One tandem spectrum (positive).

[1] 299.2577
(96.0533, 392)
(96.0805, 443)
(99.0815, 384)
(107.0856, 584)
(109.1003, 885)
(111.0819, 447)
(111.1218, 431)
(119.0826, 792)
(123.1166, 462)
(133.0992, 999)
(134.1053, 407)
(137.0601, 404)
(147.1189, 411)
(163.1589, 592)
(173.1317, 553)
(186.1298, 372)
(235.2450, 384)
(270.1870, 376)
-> Ion formula probably C18H35O3+. Some main peaks are unassigned, so the spectrum may be mixed. Retention time: 403 s.

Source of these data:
Acquired on: maXis
Run details: run type: blank; method: C18 reversed phase, ESI positive, maXis Q-TOF
Data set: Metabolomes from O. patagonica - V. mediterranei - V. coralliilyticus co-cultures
Keywords: Coral, vibrio, Coral bleaching
